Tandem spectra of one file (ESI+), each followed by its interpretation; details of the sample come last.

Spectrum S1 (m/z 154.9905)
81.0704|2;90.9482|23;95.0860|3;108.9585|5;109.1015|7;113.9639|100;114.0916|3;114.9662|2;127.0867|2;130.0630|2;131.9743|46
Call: Probably not a sample metabolite as such: iron adduct ion, FeC4H7N2O+. Confidence 0.92. Eluted at 2.9 min.

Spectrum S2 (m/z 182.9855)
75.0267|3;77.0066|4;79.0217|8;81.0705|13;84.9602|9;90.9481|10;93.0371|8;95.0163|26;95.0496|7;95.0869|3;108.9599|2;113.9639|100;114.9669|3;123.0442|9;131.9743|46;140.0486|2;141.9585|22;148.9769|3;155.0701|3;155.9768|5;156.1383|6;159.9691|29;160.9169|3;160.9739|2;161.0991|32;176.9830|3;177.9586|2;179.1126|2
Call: Likely inorganic or metal-containing ion. Confidence 0.80. Eluted at 2.9 min.

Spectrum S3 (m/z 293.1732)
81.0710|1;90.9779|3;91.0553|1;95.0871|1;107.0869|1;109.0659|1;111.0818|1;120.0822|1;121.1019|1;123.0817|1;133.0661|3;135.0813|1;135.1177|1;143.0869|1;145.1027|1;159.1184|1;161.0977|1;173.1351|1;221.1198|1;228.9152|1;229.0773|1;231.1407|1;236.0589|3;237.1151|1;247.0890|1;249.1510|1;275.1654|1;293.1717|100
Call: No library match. Formula: undetermined. Small ions: 135.1177 C10H15+, 123.0817 C8H11O+, 109.0659 C7H9O+, 91.0553 C7H7+, 81.0710 C6H9+. Eluted at 2.9 min.

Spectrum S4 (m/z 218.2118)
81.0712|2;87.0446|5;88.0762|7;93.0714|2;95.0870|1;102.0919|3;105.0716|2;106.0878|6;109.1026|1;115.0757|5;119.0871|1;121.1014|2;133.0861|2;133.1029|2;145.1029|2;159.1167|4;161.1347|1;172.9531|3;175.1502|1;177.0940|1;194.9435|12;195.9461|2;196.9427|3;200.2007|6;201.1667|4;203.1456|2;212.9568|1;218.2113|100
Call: Tentative composition C12H28NO2+. Eluted at 2.8 min.

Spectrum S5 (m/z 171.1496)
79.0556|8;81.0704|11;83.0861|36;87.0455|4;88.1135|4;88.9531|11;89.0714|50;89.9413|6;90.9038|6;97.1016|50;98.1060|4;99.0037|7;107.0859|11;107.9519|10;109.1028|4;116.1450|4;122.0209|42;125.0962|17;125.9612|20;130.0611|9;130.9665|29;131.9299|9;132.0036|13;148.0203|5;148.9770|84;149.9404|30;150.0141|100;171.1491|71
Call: Tentative composition C9H19N2O+. This spectrum alone may not be enough to confirm it. Some main peaks are unassigned, so the spectrum may be mixed. Eluted at 2.8 min.

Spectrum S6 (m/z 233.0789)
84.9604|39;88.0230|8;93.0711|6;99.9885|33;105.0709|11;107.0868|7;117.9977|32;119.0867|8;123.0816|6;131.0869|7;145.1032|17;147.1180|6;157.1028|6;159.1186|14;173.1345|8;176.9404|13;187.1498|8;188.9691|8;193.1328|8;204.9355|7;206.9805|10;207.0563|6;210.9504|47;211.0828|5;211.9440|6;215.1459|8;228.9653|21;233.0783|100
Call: Tentative composition C11H14NaO4+. This spectrum alone may not be enough to confirm it. Some main peaks are unassigned, so the spectrum may be mixed. Eluted at 2.9 min.

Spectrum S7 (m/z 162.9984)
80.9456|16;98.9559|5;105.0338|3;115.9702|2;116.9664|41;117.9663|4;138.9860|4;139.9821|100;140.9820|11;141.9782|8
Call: Likely inorganic or metal-containing ion. Confidence 0.80. Eluted at 2.9 min.

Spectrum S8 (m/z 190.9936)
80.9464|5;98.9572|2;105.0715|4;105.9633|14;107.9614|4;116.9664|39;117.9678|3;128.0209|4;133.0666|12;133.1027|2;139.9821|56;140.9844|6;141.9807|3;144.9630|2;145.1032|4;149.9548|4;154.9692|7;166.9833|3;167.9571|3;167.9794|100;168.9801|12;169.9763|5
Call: Likely inorganic or metal-containing ion. Confidence 0.80. Eluted at 2.9 min.

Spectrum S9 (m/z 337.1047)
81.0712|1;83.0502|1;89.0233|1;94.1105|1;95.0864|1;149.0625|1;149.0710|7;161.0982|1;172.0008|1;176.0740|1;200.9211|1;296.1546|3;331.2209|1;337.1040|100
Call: Ion formula C15H22KO6+; adduct and structure open. This ion alone may not settle the call. Eluted at 2.8 min.

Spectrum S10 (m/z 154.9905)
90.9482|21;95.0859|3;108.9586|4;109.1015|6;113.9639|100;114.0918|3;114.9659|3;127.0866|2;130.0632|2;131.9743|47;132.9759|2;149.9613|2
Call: Probably not a sample metabolite as such: iron adduct ion, FeC4H7N2O+. Confidence 0.92. Eluted at 2.8 min.

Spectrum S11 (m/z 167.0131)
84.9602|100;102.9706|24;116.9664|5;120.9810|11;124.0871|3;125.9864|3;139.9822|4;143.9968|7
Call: Likely inorganic or metal-containing ion. Confidence 0.80. Eluted at 2.9 min.

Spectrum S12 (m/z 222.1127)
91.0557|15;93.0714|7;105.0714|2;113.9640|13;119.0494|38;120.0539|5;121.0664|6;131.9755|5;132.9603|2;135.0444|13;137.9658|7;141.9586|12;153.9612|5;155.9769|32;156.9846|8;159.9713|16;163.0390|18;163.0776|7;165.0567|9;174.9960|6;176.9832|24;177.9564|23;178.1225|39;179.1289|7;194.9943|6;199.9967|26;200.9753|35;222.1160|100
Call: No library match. Formula: undetermined. Mass differences fit CO2 to 178.1225, C3H9N to 163.0390, C5H7NO3 to 93.0714. Eluted at 2.9 min.

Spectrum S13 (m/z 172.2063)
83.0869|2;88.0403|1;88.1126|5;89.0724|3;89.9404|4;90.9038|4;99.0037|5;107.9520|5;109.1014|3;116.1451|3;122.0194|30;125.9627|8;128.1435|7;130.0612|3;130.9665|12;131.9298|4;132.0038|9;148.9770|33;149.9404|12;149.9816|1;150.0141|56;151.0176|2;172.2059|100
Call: Tentative composition C11H26N+. Some main peaks are unassigned, so the spectrum may be mixed. Eluted at 2.9 min.

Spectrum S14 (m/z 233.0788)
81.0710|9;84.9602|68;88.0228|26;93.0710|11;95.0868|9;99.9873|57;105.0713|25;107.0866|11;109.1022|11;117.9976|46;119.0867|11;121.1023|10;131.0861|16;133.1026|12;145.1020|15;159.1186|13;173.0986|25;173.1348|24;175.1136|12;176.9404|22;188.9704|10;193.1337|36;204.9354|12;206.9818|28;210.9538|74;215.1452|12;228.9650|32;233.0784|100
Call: Tentative composition C11H14NaO4+. This spectrum alone may not be enough to confirm it. Some main peaks are unassigned, so the spectrum may be mixed. Eluted at 3.0 min.

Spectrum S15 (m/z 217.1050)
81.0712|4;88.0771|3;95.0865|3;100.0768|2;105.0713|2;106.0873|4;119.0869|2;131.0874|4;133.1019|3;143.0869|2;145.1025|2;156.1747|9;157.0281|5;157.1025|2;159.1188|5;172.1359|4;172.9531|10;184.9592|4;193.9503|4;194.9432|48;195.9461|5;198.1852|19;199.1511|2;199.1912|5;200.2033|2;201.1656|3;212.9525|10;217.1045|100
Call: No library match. Formula: undetermined. Small ions: 133.1019 C10H13+. Eluted at 2.9 min.

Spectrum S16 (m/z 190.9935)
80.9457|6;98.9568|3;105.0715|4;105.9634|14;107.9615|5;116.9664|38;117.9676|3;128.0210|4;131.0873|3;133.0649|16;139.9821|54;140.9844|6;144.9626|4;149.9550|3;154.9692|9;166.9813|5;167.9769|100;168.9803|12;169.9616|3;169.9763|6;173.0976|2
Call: Likely inorganic or metal-containing ion. Confidence 0.80. Eluted at 3.0 min.

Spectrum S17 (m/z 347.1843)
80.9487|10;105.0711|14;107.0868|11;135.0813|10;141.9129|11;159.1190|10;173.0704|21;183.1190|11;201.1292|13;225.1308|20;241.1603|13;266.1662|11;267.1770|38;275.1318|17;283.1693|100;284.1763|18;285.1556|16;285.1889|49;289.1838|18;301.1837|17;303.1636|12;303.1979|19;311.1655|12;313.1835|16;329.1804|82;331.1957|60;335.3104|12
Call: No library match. Formula: undetermined. Mass differences fit CH2O2 + H2O to 283.1693. Small ions: 135.0813 C9H11O+, 105.0711 C8H9+. Eluted at 2.8 min.

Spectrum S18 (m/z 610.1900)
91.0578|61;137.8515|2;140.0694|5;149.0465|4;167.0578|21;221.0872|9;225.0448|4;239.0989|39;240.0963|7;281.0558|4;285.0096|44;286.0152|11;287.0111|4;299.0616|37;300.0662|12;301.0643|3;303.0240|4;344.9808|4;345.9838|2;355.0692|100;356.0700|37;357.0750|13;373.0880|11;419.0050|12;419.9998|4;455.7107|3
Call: Likely siloxane background ion. Confidence 0.95. Eluted at 2.8 min.

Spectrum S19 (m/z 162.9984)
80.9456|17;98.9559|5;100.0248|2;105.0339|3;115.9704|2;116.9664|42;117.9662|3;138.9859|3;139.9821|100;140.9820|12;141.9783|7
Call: Likely inorganic or metal-containing ion. Confidence 0.80. Eluted at 2.8 min.

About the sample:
Species named by the depositors: Homo sapiens
Mass spectrometer: Q Exactive
Preparation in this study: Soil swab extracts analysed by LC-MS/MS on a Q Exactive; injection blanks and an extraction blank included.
Setting: pine forest
Health: pre rupture
Material: soil beneath corpse left hip
Time: 2 days since placement
Treatment: corpse decomposition
Title: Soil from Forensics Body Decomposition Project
Keywords: Corpse, Swab, Decomposition
